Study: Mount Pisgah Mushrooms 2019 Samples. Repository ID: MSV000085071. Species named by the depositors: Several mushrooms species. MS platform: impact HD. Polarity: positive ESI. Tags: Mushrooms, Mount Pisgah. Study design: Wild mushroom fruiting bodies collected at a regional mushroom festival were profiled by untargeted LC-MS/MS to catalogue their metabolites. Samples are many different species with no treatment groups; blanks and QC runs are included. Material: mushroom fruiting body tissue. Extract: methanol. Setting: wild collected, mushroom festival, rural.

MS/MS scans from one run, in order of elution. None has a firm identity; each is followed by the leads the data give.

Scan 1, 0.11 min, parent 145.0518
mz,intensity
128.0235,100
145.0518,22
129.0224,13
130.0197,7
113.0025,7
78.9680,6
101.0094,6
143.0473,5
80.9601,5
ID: Candidate ion formulas, none certain: C7H5N4+ 0.86.

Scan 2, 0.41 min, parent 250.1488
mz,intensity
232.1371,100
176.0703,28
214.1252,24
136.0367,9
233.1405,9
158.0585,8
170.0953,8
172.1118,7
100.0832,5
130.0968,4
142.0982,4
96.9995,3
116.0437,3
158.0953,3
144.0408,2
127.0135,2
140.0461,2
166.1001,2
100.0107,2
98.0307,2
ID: Losses from the precursor: H2O to 232.1371.

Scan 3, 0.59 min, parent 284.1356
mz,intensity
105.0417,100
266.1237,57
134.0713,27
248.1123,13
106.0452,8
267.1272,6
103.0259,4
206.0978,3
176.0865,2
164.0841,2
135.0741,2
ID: Candidate ion formulas, none certain: C11H18N5O4+ 0.60; C10H22NO8+ 0.40. If right, neutral C11H17N5O4, [M+H]+. Assuming C11H18N5O4+: fragments: 266.1237 C11H16N5O3+, 134.0713 C7H8N3+. Losses from the precursor: H2O to 266.1237.

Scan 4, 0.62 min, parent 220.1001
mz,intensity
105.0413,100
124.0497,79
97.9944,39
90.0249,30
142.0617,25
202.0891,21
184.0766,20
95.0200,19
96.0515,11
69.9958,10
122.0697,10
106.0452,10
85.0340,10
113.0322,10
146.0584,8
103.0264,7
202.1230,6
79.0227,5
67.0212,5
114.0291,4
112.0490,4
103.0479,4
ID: Losses from the precursor: H2O to 202.0891.

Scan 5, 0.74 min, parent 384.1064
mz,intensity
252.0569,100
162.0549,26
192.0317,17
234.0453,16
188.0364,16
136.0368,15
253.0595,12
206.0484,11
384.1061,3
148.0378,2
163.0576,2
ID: Candidate ion formulas, none certain: C16H22N3O4S2+ 0.17.

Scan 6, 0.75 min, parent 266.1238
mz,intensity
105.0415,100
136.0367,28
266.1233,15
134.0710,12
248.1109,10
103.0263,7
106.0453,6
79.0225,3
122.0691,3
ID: Candidate ion formulas, none certain: C10H20NO7+ 0.72. If right, neutral C10H19NO7, [M+H]+.

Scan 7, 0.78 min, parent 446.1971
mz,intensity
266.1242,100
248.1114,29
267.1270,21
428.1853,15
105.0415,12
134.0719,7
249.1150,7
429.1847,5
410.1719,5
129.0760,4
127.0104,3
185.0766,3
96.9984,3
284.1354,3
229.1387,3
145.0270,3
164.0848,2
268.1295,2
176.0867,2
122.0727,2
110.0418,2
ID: Candidate ion formulas, none certain: C19H32N3O7S+ 0.33. Losses from the precursor: H2O to 428.1853.

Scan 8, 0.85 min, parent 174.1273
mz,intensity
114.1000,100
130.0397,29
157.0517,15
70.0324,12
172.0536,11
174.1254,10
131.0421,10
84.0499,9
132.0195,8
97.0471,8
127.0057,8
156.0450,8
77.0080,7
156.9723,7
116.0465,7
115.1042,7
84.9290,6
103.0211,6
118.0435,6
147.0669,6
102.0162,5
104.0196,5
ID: Tentative composition C12H16N+. A better scan would help confirm this. Some main peaks are unassigned, so the spectrum may be mixed.

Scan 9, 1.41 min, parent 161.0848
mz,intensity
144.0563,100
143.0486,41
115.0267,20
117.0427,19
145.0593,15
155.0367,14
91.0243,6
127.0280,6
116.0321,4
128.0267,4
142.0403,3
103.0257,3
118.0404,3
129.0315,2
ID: Reads as calcium adduct ion (CaC6H17O2+). Confidence 0.61.

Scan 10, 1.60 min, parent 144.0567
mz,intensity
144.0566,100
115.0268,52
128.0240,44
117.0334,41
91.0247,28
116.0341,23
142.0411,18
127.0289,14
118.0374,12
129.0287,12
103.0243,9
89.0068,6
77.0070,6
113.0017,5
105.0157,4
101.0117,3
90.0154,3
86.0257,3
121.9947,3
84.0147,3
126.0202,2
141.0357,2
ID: Losses from the precursor: NH3 to 127.0289.

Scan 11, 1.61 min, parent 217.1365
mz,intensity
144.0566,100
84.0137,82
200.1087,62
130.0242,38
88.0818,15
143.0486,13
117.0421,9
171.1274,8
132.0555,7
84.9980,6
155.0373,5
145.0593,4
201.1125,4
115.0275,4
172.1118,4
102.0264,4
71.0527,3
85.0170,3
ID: Losses from the precursor: NH3 to 200.1087.

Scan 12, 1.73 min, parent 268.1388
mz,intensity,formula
105.0412,100,
250.1271,46,C10H20NO6+ (H2O lost)
136.0371,15,
134.0707,11,
232.1152,10,
164.0477,9,
161.0365,9,
103.0253,6,
106.0439,5,
144.0573,5,
147.0235,4,
192.0820,4,
162.0372,4,
190.0988,4,
176.0866,4,
220.1143,4,
146.0371,3,
89.0116,3,
193.0304,3,
137.0339,3,
199.0504,3,
251.1344,3,
ID: [M+H]+ of C10H21NO7; best candidate, uncertain: voglibose, OCC(CO)NC1CC(O)(CO)C(O)C(O)C1O. Confidence 0.61.
Ranked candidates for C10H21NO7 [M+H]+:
  voglibose, OCC(CO)NC1CC(O)(CO)C(O)C(O)C1O, p=0.61
  not listed, p=0.39

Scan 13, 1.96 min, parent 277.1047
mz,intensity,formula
144.0565,100,
105.0417,23,
121.0390,20,C6H5N2O+
155.0587,10,
145.0595,9,
127.0066,6,
185.0788,6,
153.1018,5,C8H13N2O+
143.0485,5,
180.1261,5,
132.0562,5,C7H6N3+
116.0456,5,C3H6N3O2+
86.0668,4,
222.1441,4,
126.0000,4,
181.1363,4,
117.0447,4,
188.0858,4,
130.0277,4,
190.0697,4,
106.0470,3,
236.1583,3,
ID: Tentative composition C11H13N6O3+. Confidence 0.57.
Ranked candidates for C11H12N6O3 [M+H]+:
  3-methyl-1-[2-nitro-4-(tetrazol-1-yl)phenyl]azetidin-3-ol, CC1(O)CN(c2ccc(-n3cnnn3)cc2[N+](=O)[O-])C1, p=0.31
  not listed, p=0.69

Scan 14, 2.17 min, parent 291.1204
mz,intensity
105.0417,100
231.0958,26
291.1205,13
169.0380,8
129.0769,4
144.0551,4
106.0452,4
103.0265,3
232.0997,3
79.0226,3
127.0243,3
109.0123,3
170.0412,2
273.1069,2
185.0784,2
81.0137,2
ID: Not annotated.

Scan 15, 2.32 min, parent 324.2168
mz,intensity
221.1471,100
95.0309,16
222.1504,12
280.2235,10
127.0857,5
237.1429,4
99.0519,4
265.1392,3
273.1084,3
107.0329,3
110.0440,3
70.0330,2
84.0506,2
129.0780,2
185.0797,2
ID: Tentative composition C18H30NO4+. A better scan would help confirm this. Some main peaks are unassigned, so the spectrum may be mixed.

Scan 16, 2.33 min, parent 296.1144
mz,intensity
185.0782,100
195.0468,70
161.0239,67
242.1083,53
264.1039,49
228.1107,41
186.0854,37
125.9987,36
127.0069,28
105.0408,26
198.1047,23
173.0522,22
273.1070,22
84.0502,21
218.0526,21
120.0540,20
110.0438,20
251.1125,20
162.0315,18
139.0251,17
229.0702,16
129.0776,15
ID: Unassigned.

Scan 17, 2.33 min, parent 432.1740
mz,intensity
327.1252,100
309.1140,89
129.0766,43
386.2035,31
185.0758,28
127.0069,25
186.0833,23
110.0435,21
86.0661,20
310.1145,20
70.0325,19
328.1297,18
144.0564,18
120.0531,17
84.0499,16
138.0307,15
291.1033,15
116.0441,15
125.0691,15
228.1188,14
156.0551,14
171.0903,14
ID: Fragments with one fitting formula: 156.0551 C9H6N3+.

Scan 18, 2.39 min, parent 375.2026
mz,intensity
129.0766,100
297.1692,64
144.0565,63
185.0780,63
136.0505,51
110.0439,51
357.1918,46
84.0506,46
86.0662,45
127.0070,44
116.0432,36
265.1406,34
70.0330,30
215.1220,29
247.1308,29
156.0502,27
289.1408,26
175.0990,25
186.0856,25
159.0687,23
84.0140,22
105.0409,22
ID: Losses from the precursor: H2O to 357.1918.

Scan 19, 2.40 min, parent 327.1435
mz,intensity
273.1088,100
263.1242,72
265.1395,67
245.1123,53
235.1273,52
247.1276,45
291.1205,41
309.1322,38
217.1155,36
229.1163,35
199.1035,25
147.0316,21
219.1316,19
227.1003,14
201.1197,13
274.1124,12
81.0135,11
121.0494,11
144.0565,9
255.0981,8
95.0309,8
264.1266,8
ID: Losses from the precursor: H2O to 309.1322, 2 H2O to 291.1205.

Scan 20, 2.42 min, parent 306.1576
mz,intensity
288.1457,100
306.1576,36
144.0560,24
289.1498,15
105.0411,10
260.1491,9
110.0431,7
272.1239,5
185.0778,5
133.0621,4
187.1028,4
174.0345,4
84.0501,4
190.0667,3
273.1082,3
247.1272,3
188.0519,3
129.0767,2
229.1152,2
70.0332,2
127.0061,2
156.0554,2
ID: Losses from the precursor: H2O to 288.1457.

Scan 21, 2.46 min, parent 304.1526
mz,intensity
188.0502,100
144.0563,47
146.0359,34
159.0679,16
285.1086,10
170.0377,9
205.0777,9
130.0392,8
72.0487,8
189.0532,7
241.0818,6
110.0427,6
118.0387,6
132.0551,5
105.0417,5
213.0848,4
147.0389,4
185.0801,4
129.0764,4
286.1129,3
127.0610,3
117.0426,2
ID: Fragments with one fitting formula: 132.0551 C7H6N3+, 130.0392 C7H4N3+.

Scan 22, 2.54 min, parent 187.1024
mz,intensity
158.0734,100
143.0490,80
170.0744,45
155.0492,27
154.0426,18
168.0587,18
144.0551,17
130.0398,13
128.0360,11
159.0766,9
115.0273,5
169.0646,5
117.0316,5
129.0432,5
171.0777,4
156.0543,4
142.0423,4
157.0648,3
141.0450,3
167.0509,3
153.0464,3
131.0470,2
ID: Losses from the precursor: NH3 to 170.0744.
